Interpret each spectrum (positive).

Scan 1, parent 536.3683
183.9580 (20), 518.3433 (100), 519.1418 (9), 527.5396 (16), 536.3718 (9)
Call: Ion formula C27H55NO7P+; adduct and structure open. A better scan would help confirm this. Much of the strong signal is not assigned to this ion. Retention 505 s.

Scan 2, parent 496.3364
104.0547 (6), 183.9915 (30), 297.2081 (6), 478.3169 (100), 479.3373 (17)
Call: Best ion formula, uncertain: C24H51NO7P+. Much of the strong signal is not assigned to this ion. Retention 495 s.

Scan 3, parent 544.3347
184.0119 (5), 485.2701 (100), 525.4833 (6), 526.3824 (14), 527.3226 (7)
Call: Best ion formula, uncertain: C26H52NNaO7P+. Much of the strong signal is not assigned to this ion. Retention 481 s.

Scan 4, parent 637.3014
337.0227 (7, C11H15O8P2+), 393.0853 (16, C15H23O8P2+), 469.1162 (4, C21H27O8P2+ (loss of C12H24)), 525.1785 (37, C25H35O8P2+ (loss of C8H16)), 581.2410 (100, C29H43O8P2+ (loss of C4H8)), 637.3040 (14, precursor)
Call: Best ion formula, uncertain: C33H51O8P2+. This ion alone may not settle the call. (p = 0.67). Retention 470 s.

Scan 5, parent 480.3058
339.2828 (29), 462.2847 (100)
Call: Best ion formula, uncertain: C23H47NO7P+. Much of the strong signal is not assigned to this ion. Retention 473 s.

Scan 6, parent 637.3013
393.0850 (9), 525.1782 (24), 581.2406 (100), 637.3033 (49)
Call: Ranked ion formulas (unconfirmed): C27H50NaO15+ (score 0.47, explains 100%); C29H49O15+ (score 0.14, explains 94%). Neutral losses: C4H8 to 581.2406. Retention 497 s.

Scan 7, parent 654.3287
184.0728 (40, C5H15NO4P+), 369.1818 (16, C19H30O5P+), 393.0852 (10, C15H23O8P2+), 525.1798 (23, C25H35O8P2+ (loss of C8H19N)), 581.2413 (100, C29H43O8P2+ (loss of C4H11N)), 598.2676 (14, C29H46NO8P2+ (loss of C4H8)), 637.3043 (43, C33H51O8P2+ (loss of NH3)), 654.3297 (16, precursor)
Call: Best ion formula, uncertain: C33H54NO8P2+. (p = 0.62). Retention 462 s.

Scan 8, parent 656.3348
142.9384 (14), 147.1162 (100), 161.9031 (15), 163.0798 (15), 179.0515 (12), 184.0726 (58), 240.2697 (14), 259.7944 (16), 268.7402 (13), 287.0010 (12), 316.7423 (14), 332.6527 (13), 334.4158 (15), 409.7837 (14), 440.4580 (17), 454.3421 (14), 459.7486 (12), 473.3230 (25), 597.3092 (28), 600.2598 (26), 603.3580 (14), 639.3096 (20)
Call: Neutral losses: NH3 to 639.3096. By mass alone: 147.1162 C11H15+. Retention 468 s.

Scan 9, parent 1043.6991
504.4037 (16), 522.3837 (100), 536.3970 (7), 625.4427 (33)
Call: Ion formula C52H105N2O14P2+; adduct and structure open. A better scan would help confirm this. Much of the strong signal is not assigned to this ion. Retention 460 s.

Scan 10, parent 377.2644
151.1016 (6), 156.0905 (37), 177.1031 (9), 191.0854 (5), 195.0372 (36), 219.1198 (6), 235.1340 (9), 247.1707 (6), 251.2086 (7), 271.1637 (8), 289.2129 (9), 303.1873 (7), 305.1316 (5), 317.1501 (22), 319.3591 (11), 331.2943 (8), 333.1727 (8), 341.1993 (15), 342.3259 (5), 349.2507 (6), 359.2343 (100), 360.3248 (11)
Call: Best ion formula, uncertain: C21H38NaO4+. This ion alone may not settle the call. Retention 508 s.

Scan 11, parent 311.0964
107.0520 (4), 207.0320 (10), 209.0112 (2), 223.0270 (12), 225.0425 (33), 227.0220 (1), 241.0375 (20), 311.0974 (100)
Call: Reads as siloxane background ion. (p = 0.95). Retention 491 s.

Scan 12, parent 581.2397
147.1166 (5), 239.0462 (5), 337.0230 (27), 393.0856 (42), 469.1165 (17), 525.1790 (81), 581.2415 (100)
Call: Ranked ion formulas (unconfirmed): C29H43O8P2+ (score 0.23, explains 97%). Neutral losses: C4H8 to 525.1790. By mass alone: 147.1166 C11H15+. Retention 475 s.

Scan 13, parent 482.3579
104.1065 (100, C5H14NO+), 124.9995 (5, C2H6O4P+), 184.0729 (22, C5H15NO4P+), 482.3590 (67, precursor)
Call: Likely the lipid LPC O-16:0 (C24H52NO6P, [M+H]+). (p = 0.84). Retention 486 s.

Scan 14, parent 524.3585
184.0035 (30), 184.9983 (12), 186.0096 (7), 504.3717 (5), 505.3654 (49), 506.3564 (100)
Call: Best ion formula, uncertain: C26H53NO7P+. What was isolated is the M+2 isotope of that ion. Retention 456 s.

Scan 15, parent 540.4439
133.0854 (100), 177.1115 (25), 239.1483 (5, C10H23O6+), 283.1739 (7, C12H27O7+), 327.2001 (23, C14H31O8+)
Call: Tentatively CCCCCCCCCCCCCCOCCOCCOCCOCCOCCOCCOCCO or a related isomer (C28H58O8, [M+NH4]+). Likely class: Organooxygen compounds. (p = 0.51). Retention 499 s.
Structure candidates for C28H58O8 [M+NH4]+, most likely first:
  CCCCCCCCCCCCCCOCCOCCOCCOCCOCCOCCOCCO 51%
  CCCCCCCCCCCCC(C)OCCOCCOCCOCCOCCOCCOCCO (in silico) 3%
  not listed 46%

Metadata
Instrument: LTQ Velos ETD
Run type: pooled QC
Method: LC-MS/MS lipidomics positive mode
Dataset: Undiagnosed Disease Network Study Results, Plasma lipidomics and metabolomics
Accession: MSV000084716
